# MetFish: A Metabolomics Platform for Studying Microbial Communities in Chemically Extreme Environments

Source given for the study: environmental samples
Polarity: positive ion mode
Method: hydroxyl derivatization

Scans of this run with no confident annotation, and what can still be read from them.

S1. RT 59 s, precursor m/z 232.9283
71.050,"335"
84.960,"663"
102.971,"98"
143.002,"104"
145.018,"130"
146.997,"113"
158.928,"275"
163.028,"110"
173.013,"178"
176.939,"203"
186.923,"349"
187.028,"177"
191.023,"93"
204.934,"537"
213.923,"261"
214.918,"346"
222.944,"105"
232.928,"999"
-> Likely inorganic or metal-containing ion. Confidence 0.80.

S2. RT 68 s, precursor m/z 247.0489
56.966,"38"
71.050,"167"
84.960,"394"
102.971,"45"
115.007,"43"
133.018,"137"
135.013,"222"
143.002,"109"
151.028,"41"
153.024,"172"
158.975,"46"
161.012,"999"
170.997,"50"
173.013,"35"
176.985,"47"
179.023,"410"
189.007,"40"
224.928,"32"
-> Likely calcium adduct ion: CaC8H15O6+. Confidence 0.66.

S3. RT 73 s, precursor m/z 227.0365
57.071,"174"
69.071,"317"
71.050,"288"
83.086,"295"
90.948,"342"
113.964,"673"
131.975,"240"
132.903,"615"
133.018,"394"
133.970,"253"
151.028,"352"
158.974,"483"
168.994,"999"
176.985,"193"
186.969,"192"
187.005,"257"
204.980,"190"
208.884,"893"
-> Mass differences fit C5H8 to 158.974. Low-mass fragments fit 71.050 C4H7O+, 69.071 C5H9+, 57.071 C4H9+. No confident formula. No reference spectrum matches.

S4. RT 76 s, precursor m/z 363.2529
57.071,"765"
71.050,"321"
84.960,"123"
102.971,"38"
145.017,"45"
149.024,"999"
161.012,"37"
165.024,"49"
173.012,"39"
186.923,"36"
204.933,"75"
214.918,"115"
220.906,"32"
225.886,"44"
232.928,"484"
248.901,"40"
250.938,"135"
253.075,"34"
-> Low-mass fragments fit 71.050 C4H7O+, 57.071 C4H9+. No confident formula. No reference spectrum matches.

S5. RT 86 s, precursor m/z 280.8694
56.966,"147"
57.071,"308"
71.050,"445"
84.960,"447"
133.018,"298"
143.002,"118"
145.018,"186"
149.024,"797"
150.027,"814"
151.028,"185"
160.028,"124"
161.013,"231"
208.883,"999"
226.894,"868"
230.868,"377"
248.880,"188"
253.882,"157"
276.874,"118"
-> Low-mass fragments fit 71.050 C4H7O+, 57.071 C4H9+. No confident formula. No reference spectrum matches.

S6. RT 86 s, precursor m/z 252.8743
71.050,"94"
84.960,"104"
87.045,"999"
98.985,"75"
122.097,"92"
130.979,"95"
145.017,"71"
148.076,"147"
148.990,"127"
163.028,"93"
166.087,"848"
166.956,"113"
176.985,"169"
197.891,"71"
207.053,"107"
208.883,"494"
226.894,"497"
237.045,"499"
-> No confident formula. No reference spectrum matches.

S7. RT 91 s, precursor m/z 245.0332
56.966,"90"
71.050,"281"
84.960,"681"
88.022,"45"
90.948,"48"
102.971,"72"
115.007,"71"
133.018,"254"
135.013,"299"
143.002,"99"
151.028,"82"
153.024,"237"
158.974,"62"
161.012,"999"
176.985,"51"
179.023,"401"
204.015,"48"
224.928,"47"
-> Likely calcium adduct ion: CaC9H12NO3Na+. Confidence 0.59.

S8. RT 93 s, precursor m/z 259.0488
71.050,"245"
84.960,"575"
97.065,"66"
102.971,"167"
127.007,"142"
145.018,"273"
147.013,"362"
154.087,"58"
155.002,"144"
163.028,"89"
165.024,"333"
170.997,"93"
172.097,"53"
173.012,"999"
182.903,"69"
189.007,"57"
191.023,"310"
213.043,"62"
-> Likely calcium adduct ion: CaC9H15O6+. Confidence 0.58.

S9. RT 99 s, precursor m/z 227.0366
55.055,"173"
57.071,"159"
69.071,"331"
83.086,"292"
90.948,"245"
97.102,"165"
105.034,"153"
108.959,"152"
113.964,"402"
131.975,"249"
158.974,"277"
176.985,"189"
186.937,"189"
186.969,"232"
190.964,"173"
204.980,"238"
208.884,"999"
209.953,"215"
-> Mass differences fit C5H8 to 158.974. Low-mass fragments fit 69.071 C5H9+, 57.071 C4H9+, 55.055 C4H7+. No confident formula. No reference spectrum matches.

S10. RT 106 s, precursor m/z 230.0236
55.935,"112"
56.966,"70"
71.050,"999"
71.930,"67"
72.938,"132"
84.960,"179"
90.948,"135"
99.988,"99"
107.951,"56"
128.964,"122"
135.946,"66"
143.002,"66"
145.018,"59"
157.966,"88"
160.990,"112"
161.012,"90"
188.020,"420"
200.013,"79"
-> Likely inorganic or metal-containing ion. Confidence 0.80.

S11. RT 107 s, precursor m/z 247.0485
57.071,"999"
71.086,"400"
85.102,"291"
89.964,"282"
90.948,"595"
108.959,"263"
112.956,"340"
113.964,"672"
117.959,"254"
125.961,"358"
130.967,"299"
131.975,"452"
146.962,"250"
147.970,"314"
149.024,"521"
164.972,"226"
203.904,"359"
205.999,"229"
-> Likely inorganic or metal-containing ion. Confidence 0.65.

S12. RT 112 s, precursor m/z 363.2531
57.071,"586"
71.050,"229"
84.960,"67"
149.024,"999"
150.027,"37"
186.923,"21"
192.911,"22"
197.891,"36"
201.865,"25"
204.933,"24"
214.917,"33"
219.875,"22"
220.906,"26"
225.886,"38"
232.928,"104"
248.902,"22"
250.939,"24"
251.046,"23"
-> [M+H]+ of C22H34O4; a weak lead is Diheptyl phthalate, CCCCCCCOC(=O)c1ccccc1C(=O)OCCCCCCC or something close to it. This scan alone may not settle the call. Confidence 0.60.
Candidates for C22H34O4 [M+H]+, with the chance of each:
  Diisoheptyl phthalate, CC(C)CCCCOC(=O)c1ccccc1C(=O)OCCCCC(C)C, p=0.30
  Diheptyl phthalate, CCCCCCCOC(=O)c1ccccc1C(=O)OCCCCCCC, p=0.12
  bis(4,4-dimethylpentyl) benzene-1,2-dicarboxylate, CC(C)(C)CCCOC(=O)c1ccccc1C(=O)OCCCC(C)(C)C, p=0.07
  bis(2-ethylpentyl) benzene-1,2-dicarboxylate, CCCC(CC)COC(=O)c1ccccc1C(=O)OCC(CC)CCC, p=0.05
  bis(4-methylhexyl) benzene-1,2-dicarboxylate, CCC(C)CCCOC(=O)c1ccccc1C(=O)OCCCC(C)CC, p=0.04
  other, p=0.42
Peak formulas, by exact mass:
  m/z 57.071 C4H9+
  m/z 71.050 C4H7O+
  m/z 149.024 C8H5O3+

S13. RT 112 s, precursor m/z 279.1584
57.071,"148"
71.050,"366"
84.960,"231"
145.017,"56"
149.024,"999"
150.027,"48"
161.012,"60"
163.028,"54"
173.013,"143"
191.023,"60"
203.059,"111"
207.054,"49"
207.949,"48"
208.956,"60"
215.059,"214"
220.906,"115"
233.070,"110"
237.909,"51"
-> Tentative composition C16H23O4+. Likely class: Benzene and substituted derivatives. Confidence 0.68.
Candidates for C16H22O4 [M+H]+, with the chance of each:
  Dibutyl phthalate, CCCCOC(=O)c1ccccc1C(=O)OCCCC, p=0.10
  other, p=0.90
Peak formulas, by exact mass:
  m/z 57.071 C4H9+
  m/z 71.050 C4H7O+
  m/z 149.024 C8H5O3+

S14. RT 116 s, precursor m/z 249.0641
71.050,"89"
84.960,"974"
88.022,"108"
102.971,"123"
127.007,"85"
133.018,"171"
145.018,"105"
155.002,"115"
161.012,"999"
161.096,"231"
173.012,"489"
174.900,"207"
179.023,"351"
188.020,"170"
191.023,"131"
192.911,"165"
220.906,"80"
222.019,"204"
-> Likely calcium adduct ion: CaC9H16NO3Na+. Confidence 0.63.

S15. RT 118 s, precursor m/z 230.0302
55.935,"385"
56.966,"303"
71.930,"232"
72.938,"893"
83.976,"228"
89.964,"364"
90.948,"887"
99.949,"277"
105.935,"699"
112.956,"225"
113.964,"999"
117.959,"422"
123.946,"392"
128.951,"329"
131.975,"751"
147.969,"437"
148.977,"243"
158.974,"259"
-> Likely inorganic or metal-containing ion. Confidence 0.65.

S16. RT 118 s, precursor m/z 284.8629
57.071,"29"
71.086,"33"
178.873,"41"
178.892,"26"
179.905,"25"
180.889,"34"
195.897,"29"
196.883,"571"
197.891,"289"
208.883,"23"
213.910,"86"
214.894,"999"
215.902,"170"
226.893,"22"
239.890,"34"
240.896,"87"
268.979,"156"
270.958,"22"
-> Likely inorganic or metal-containing ion. Confidence 0.80.

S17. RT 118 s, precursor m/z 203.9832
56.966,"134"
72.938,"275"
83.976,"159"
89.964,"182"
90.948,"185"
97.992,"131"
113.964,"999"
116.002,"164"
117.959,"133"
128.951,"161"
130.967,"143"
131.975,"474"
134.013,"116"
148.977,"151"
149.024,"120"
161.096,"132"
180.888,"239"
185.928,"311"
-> Likely inorganic or metal-containing ion. Confidence 0.65.

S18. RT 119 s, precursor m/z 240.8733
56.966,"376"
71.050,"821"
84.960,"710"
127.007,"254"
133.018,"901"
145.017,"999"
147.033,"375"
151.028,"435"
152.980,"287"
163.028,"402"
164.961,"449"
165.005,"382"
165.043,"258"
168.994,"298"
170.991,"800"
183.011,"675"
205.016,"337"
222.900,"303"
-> No confident formula. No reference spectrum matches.

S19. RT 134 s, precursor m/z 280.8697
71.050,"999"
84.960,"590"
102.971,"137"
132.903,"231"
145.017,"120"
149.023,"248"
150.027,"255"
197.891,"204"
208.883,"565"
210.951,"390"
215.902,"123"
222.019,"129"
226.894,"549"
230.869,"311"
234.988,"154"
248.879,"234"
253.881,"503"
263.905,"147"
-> Likely inorganic or metal-containing ion. Confidence 0.80.

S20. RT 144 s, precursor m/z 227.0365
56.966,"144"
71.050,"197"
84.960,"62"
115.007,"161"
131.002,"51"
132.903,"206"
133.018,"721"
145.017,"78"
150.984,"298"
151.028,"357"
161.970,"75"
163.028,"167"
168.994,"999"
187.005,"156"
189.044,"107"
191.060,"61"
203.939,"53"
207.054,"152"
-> Likely calcium adduct ion: CaC6H16O4Cl+. Confidence 0.58.

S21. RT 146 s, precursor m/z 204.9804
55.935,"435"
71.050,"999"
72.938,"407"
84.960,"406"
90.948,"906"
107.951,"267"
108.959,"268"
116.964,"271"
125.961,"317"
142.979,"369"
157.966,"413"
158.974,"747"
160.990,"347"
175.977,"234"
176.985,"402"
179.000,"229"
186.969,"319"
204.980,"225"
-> Likely inorganic or metal-containing ion. Confidence 0.65.

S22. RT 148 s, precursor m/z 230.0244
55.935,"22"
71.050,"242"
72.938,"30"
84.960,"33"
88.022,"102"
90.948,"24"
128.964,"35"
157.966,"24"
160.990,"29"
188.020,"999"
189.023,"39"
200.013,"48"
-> Likely inorganic or metal-containing ion. This scan alone may not settle the call. Confidence 0.76.

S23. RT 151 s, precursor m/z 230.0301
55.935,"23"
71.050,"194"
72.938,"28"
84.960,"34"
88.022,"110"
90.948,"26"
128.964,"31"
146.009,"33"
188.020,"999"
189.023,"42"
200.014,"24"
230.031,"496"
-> Tentative composition C9H12NO2S2+. Confidence 0.53.
Candidates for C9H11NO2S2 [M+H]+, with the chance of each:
  CC(=O)C(C(C)=O)=C1SCC(=S)N1C (in silico), p=0.13
  other, p=0.87
Peak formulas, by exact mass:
  m/z 71.050 C4H7O+
  m/z 88.022 C3H6NS+
  m/z 188.020 C7H10NOS2+ (C2H2O lost)
  m/z 230.031 C9H12NO2S2+ precursor

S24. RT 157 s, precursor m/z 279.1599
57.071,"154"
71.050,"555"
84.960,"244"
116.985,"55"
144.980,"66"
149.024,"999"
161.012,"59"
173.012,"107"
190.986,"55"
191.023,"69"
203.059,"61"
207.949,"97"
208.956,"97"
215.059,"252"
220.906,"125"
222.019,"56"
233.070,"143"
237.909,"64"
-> Tentative composition C16H23O4+. Confidence 0.86.
Candidates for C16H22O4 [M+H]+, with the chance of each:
  Dibutyl phthalate, CCCCOC(=O)c1ccccc1C(=O)OCCCC, p=0.26
  other, p=0.74
Peak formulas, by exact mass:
  m/z 57.071 C4H9+
  m/z 71.050 C4H7O+
  m/z 149.024 C8H5O3+

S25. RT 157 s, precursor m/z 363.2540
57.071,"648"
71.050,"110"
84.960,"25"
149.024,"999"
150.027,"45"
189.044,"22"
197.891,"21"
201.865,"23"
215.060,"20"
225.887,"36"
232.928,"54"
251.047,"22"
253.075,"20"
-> C22H35O4+; most likely C22H34O4 as [M+H]+. No structure assigned. Likely class: Benzene and substituted derivatives. This scan alone may not settle the call. Confidence 0.79.
Candidates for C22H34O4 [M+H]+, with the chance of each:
  Diisoheptyl phthalate, CC(C)CCCCOC(=O)c1ccccc1C(=O)OCCCCC(C)C, p=0.21
  Diheptyl phthalate, CCCCCCCOC(=O)c1ccccc1C(=O)OCCCCCCC, p=0.11
  bis(4-methylhexyl) benzene-1,2-dicarboxylate, CCC(C)CCCOC(=O)c1ccccc1C(=O)OCCCC(C)CC, p=0.03
  other, p=0.65
Peak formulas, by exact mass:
  m/z 57.071 C4H9+
  m/z 71.050 C4H7O+
  m/z 149.024 C8H5O3+
